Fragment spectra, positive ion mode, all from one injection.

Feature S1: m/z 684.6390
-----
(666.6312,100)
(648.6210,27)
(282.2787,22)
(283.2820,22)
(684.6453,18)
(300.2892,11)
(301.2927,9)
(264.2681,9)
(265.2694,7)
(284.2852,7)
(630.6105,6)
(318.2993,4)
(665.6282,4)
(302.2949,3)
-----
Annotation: The ion is C42H84NO5+. The selected precursor is its M+2 isotope peak. Retention time: 1439 s.

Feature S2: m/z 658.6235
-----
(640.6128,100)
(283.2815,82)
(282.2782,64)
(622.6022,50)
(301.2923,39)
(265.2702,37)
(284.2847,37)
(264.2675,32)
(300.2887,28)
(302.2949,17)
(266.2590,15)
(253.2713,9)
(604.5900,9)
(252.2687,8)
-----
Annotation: Best ion formula, uncertain: C40H82NO5+. The selected precursor is its M+2 isotope peak. Retention time: 1440 s.

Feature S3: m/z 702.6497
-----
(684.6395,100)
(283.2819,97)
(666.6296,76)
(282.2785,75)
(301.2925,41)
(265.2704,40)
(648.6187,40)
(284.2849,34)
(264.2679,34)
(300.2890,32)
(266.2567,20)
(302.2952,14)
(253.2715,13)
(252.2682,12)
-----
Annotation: The ion is C42H86NO6+. The selected precursor is its M+2 isotope peak. Retention time: 1442 s.

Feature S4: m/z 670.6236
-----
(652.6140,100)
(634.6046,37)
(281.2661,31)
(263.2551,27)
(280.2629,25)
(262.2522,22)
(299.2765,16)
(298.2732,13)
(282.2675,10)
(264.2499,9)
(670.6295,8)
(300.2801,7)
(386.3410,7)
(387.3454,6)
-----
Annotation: Losses from the precursor: H2O to 652.6140, 2 H2O to 634.6046. Retention time: 1442 s.

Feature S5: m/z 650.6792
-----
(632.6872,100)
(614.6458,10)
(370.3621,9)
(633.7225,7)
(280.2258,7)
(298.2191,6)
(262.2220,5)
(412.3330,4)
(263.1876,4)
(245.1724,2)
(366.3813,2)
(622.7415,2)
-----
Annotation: Best ion formula, uncertain: C43H88NO2+. A better scan would help confirm this. Retention time: 1444 s.

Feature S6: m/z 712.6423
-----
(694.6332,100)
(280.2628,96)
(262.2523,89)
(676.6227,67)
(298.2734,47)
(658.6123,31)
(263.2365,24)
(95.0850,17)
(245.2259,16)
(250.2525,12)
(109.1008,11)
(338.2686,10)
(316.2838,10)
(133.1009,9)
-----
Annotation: A weak lead: Cer 43:1;O5, C43H85NO6, [M+H]+. Estimated probability 0.79. Retention time: 1445 s.
Peaks: 95.0850 C7H11+ | 109.1008 C8H13+ | 133.1009 C10H13+ | 245.2259 C18H29+ | 250.2525 C17H32N+ | 262.2523 C18H32N+ | 263.2365 C18H31O+ | 280.2628 C18H34NO+ | 298.2734 C18H36NO2+ | 316.2838 C18H38NO3+ | 338.2686 C20H36NO3+ | 658.6123 C43H80NO3+ (3 H2O lost) | 676.6227 C43H82NO4+ (2 H2O lost) | 694.6332 C43H84NO5+ (H2O lost)

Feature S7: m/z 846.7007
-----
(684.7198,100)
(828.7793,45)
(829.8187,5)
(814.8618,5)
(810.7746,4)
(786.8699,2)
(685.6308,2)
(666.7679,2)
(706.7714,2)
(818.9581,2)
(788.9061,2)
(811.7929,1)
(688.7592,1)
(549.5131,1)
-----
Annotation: Best ion formula, uncertain: C48H96NO10+. A better scan would help confirm this. Retention time: 1446 s.

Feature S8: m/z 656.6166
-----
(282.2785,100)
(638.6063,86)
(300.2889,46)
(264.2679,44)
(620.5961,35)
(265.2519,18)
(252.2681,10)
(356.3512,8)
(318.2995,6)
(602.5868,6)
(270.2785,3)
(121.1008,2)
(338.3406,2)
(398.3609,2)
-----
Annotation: A weak lead: Cer 40:0;O4, C40H81NO5, [M+H]+. Estimated probability 0.55. Retention time: 1447 s.
Peaks: 252.2681 C17H34N+ | 264.2679 C18H34N+ | 265.2519 C18H33O+ | 282.2785 C18H36NO+ | 300.2889 C18H38NO2+ | 318.2995 C18H40NO3+ | 356.3512 C22H46NO2+ | 602.5868 C40H76NO2+ (3 H2O lost) | 620.5961 C40H78NO3+ (2 H2O lost) | 638.6063 C40H80NO4+ (H2O lost)

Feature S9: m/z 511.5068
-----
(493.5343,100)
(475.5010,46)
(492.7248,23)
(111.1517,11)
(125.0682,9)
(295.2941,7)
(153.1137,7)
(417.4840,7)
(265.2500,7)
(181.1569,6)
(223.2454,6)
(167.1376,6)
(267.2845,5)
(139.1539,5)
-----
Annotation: Best ion formula, uncertain: C33H67O3+. A better scan would help confirm this. Retention time: 1448 s.

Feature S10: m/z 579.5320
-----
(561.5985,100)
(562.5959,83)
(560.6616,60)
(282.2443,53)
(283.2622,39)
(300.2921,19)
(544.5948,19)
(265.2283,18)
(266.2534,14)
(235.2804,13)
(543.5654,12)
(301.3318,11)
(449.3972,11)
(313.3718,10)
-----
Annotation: The ion is C37H71O4+. A better scan would help confirm this. Retention time: 1448 s.

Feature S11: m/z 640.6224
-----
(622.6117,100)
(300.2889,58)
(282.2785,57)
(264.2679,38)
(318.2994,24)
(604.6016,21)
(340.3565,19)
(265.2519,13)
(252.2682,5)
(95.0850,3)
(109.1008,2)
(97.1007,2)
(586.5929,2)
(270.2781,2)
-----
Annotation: Likely the lipid Cer 40:0;O3 (C40H81NO4, [M+H]+). Estimated probability 0.77. Retention time: 1452 s.
Peaks: 252.2682 C17H34N+ | 264.2679 C18H34N+ | 265.2519 C18H33O+ | 282.2785 C18H36NO+ | 300.2889 C18H38NO2+ | 318.2994 C18H40NO3+ | 340.3565 C22H46NO+ | 604.6016 C40H78NO2+ (2 H2O lost) | 622.6117 C40H80NO3+ (H2O lost)

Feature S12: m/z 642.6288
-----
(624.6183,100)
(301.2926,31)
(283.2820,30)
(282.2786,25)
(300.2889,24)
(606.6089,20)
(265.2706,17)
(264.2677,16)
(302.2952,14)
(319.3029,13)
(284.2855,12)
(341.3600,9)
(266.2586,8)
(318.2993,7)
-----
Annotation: Best ion formula, uncertain: C40H82NO4+. The selected precursor is its M+2 isotope peak. Retention time: 1453 s.

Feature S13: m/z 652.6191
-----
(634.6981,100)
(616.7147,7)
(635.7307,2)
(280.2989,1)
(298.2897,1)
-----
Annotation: Likely inorganic or metal-containing ion. Estimated probability 0.65. Retention time: 1455 s.

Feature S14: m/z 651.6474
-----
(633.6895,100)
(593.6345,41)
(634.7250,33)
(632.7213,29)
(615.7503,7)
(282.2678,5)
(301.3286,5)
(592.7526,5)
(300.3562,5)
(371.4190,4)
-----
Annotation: Likely inorganic or metal-containing ion. Estimated probability 0.65. Retention time: 1455 s.

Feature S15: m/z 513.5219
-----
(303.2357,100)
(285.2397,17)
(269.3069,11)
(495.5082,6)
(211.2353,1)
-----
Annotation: The ion is C33H69O3+. A better scan would help confirm this. Much of the strong signal is not assigned to this ion. Retention time: 1459 s.

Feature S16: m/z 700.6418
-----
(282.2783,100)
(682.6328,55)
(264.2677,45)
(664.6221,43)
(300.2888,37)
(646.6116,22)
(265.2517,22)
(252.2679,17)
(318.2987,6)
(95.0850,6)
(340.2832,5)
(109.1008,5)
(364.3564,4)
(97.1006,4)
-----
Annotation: Ion C42H86NO6+, likely [M+H]+ of C42H85NO6; structure open. Estimated probability 0.99. Retention time: 1459 s.
Peaks: 95.0850 C7H11+ | 97.1006 C7H13+ | 109.1008 C8H13+ | 252.2679 C17H34N+ | 264.2677 C18H34N+ | 265.2517 C18H33O+ | 282.2783 C18H36NO+ | 300.2888 C18H38NO2+ | 318.2987 C18H40NO3+ | 340.2832 C20H38NO3+ | 364.3564 C24H46NO+ | 646.6116 C42H80NO3+ (3 H2O lost) | 664.6221 C42H82NO4+ (2 H2O lost) | 682.6328 C42H84NO5+ (H2O lost)

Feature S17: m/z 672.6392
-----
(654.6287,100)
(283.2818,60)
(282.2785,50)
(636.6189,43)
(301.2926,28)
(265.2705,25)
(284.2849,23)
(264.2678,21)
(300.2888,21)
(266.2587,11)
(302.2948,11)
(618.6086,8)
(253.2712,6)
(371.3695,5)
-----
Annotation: Best ion formula, uncertain: C41H84NO5+. The selected precursor is its M+2 isotope peak. Retention time: 1461 s.

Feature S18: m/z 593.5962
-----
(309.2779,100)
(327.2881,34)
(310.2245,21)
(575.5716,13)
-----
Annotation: [M+H]+ of C38H76N2O2; probably CCCCCCCCCCCCCCCCCC(=O)NCCNC(=O)CCCCCCCCCCCCCCCCC or a near isomer. Likely class: Fatty Acyls. A better scan would help confirm this. Estimated probability 0.71. Retention time: 1462 s.
Peaks: 309.2779 C20H37O2+
Chance of each structure for C38H76N2O2 [M+H]+: 71% CCCCCCCCCCCCCCCCCC(=O)NCCNC(=O)CCCCCCCCCCCCCCCCC | 29% something else

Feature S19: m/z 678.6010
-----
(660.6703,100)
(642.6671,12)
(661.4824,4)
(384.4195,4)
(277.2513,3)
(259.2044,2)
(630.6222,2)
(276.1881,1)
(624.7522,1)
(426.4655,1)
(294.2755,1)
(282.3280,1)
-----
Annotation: Best ion formula, uncertain: C42H80NO5+. A better scan would help confirm this. Much of the strong signal is not assigned to this ion. Retention time: 1465 s.

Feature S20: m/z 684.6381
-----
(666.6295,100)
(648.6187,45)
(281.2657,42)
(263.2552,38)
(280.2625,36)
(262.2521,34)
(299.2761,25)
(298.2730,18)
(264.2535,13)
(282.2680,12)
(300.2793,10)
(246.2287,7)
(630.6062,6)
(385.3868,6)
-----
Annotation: Best ion formula, uncertain: C42H84NO5+. The selected precursor is its M+2 isotope peak. Retention time: 1466 s.

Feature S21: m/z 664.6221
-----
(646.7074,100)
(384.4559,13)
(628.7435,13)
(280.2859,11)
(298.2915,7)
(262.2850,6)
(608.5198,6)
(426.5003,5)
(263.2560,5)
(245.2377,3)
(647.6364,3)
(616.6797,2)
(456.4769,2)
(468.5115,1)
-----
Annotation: The ion is C42H82NO4+. A better scan would help confirm this. Much of the strong signal is not assigned to this ion. Retention time: 1470 s.

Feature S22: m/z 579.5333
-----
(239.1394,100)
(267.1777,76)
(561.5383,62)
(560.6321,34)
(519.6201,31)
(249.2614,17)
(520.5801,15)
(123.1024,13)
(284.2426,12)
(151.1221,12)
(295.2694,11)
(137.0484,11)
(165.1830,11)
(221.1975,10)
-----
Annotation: The ion is C37H71O4+. A better scan would help confirm this. Retention time: 1471 s.

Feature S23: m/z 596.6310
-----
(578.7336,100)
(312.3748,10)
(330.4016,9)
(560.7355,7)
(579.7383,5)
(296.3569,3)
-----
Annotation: Likely inorganic or metal-containing ion. A better scan would help confirm this. Estimated probability 0.78. Retention time: 1472 s.

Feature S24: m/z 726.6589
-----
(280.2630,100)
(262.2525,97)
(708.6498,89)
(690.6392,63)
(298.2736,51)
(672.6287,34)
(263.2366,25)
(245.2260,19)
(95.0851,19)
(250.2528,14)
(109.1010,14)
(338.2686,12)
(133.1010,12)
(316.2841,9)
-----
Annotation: A weak lead: Cer 44:1;O5, C44H87NO6, [M+H]+. Estimated probability 0.69. Retention time: 1474 s.
Peaks: 95.0851 C7H11+ | 109.1010 C8H13+ | 133.1010 C10H13+ | 245.2260 C18H29+ | 250.2528 C17H32N+ | 262.2525 C18H32N+ | 263.2366 C18H31O+ | 280.2630 C18H34NO+ | 298.2736 C18H36NO2+ | 316.2841 C18H38NO3+ | 338.2686 C20H36NO3+ | 672.6287 C44H82NO3+ (3 H2O lost) | 690.6392 C44H84NO4+ (2 H2O lost) | 708.6498 C44H86NO5+ (H2O lost)

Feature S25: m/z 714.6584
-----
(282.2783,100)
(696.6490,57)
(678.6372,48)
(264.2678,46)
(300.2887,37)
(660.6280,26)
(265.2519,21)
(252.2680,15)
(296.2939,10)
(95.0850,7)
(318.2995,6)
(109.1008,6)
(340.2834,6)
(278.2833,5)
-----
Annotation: A weak lead: Cer 43:0;O5, C43H87NO6, [M+H]+. Estimated probability 0.59. Retention time: 1479 s.
Peaks: 95.0850 C7H11+ | 109.1008 C8H13+ | 252.2680 C17H34N+ | 264.2678 C18H34N+ | 265.2519 C18H33O+ | 278.2833 C19H36N+ | 282.2783 C18H36NO+ | 296.2939 C19H38NO+ | 300.2887 C18H38NO2+ | 318.2995 C18H40NO3+ | 340.2834 C20H38NO3+ | 660.6280 C43H82NO3+ (3 H2O lost) | 678.6372 C43H84NO4+ (2 H2O lost) | 696.6490 C43H86NO5+ (H2O lost)

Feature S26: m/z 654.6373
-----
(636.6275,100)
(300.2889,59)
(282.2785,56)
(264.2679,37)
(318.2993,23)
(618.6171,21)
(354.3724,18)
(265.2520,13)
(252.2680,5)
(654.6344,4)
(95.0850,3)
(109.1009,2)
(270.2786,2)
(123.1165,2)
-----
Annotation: Likely the lipid Cer 41:0;O3 (C41H83NO4, [M+H]+). Estimated probability 0.78. Retention time: 1480 s.
Peaks: 252.2680 C17H34N+ | 264.2679 C18H34N+ | 265.2520 C18H33O+ | 282.2785 C18H36NO+ | 300.2889 C18H38NO2+ | 318.2993 C18H40NO3+ | 354.3724 C23H48NO+ | 618.6171 C41H80NO2+ (2 H2O lost) | 636.6275 C41H82NO3+ (H2O lost) | 654.6344 C41H84NO4+ precursor

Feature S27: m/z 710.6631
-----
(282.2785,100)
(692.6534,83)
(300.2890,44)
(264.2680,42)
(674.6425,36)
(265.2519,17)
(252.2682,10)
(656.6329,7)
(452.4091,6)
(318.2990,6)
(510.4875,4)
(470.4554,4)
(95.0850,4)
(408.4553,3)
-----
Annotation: A weak lead: Cer 44:1;O4, C44H87NO5, [M+H]+. Estimated probability 0.58. Retention time: 1482 s.
Peaks: 252.2682 C17H34N+ | 264.2680 C18H34N+ | 265.2519 C18H33O+ | 282.2785 C18H36NO+ | 300.2890 C18H38NO2+ | 318.2990 C18H40NO3+ | 452.4091 C28H54NO3+ | 470.4554 C29H60NO3+ | 510.4875 C32H64NO3+ | 656.6329 C44H82NO2+ (3 H2O lost) | 674.6425 C44H84NO3+ (2 H2O lost) | 692.6534 C44H86NO4+ (H2O lost)

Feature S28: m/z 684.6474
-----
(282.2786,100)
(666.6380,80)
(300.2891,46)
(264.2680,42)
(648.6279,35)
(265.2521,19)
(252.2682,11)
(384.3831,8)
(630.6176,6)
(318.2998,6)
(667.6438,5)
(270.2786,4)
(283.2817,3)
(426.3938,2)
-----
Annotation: A weak lead: Cer 42:0;O4, C42H85NO5, [M+H]+. Estimated probability 0.53. Retention time: 1484 s.
Peaks: 252.2682 C17H34N+ | 264.2680 C18H34N+ | 265.2521 C18H33O+ | 282.2786 C18H36NO+ | 300.2891 C18H38NO2+ | 318.2998 C18H40NO3+ | 384.3831 C24H50NO2+ | 630.6176 C42H80NO2+ (3 H2O lost) | 648.6279 C42H82NO3+ (2 H2O lost) | 666.6380 C42H84NO4+ (H2O lost)

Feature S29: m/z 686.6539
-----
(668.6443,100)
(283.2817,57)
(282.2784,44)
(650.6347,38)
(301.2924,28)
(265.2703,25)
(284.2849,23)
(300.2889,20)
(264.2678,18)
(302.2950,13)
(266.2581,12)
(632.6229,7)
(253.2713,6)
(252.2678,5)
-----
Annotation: Best ion formula, uncertain: C42H86NO5+. The selected precursor is its M+2 isotope peak. Retention time: 1485 s.

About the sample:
Source given for the study: soil microbial community
Mass spectrometer: LTQ Orbitrap Velos Pro
Sample: time: 180 min after wet-up; method: LC-MS/MS positive mode, reversed-phase lipidomics; treatment: rewetting with water to 19% gravimetric water; material: arid grassland soil
Data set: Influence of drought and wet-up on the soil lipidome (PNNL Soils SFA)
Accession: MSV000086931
